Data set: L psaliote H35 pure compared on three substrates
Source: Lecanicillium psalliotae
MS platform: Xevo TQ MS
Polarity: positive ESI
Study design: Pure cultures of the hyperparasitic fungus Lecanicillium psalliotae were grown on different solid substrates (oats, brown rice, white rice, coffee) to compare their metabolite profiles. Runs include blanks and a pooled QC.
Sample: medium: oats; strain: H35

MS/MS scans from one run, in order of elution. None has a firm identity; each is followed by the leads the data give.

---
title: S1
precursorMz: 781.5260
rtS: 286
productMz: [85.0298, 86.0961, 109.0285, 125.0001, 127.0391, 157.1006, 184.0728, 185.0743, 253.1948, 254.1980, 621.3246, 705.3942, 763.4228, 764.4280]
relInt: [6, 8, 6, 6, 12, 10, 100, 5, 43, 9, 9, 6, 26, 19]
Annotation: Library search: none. No confident formula. By mass alone: 127.0391 C6H7O3+, 109.0285 C6H5O2+, 86.0961 C5H12N+.

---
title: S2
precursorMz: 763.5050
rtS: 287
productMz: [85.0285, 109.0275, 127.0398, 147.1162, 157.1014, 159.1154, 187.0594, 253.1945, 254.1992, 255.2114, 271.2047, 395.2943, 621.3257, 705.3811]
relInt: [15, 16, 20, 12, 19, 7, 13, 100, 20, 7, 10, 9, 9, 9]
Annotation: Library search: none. No confident formula. By mass alone: 157.1014 C12H13+, 127.0398 C6H7O3+, 85.0285 C4H5O2+.

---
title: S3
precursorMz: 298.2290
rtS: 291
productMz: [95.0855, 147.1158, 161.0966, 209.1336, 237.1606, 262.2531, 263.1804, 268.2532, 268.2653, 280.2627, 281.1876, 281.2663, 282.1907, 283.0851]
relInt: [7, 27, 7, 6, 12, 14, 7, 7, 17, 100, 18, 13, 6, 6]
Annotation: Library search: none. No confident formula. Losses from the precursor: HCl to 262.2531. By mass alone: 95.0855 C7H11+.

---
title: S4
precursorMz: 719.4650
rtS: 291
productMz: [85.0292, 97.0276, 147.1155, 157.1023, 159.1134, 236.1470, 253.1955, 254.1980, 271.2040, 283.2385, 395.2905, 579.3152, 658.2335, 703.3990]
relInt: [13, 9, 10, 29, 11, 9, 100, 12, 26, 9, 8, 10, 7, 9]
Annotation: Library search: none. No confident formula. By mass alone: 159.1134 C7H15N2O2+, 157.1023 C12H13+, 85.0292 C4H5O2+.

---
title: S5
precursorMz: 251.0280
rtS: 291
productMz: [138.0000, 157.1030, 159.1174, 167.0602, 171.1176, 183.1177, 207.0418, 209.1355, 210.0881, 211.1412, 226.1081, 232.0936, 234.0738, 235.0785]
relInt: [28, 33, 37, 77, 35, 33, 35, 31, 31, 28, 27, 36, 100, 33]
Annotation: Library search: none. No confident formula.

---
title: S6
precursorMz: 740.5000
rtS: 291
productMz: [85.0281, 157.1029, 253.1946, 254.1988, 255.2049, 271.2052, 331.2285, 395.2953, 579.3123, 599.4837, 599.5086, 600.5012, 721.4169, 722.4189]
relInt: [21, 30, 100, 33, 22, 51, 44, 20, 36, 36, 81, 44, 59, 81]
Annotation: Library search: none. No confident formula. By mass alone: 85.0281 C4H5O2+.

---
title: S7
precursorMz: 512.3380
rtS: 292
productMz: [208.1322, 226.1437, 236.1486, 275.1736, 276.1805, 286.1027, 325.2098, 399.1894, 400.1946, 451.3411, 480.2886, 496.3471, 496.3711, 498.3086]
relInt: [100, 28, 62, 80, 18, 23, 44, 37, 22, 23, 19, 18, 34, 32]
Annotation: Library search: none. No confident formula.

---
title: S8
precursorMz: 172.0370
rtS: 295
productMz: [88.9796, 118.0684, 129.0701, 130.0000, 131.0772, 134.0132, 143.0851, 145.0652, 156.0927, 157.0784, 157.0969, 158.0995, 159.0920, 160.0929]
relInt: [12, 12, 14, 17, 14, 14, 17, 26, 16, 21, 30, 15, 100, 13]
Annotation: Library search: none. No confident formula.

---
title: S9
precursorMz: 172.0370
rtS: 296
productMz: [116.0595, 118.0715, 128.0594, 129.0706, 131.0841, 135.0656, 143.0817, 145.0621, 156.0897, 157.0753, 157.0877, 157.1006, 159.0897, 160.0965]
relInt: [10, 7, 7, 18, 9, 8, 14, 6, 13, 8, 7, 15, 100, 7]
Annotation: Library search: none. No confident formula.

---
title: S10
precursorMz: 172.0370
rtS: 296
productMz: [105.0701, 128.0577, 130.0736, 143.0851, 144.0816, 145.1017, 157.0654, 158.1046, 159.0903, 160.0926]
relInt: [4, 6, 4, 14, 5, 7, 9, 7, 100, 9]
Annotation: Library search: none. No confident formula.

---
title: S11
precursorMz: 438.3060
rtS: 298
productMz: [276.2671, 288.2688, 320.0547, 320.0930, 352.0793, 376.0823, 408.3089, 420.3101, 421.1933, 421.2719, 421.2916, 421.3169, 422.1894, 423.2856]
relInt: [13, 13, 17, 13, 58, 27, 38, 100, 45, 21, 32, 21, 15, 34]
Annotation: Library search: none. No confident formula.

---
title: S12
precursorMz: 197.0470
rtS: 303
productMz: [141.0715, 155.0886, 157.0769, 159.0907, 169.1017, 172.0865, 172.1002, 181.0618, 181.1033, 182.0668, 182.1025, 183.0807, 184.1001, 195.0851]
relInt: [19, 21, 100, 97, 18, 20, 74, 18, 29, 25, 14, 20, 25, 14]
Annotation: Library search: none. No confident formula.

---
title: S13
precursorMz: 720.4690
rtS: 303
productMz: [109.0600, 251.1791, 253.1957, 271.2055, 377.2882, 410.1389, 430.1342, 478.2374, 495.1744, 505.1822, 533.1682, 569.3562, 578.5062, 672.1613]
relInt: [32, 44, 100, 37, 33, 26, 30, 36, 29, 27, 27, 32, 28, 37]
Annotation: Ion formula probably C40H66NO10+.

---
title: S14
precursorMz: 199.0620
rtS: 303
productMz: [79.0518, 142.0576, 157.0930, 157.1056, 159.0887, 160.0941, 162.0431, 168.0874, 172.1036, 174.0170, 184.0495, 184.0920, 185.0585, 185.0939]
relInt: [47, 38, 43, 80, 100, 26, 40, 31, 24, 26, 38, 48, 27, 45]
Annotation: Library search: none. No confident formula.

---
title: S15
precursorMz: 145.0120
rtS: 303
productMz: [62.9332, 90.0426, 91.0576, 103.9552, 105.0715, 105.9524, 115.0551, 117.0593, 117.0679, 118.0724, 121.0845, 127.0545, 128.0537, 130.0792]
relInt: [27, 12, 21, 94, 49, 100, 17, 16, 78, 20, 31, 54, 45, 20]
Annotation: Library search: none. No confident formula.
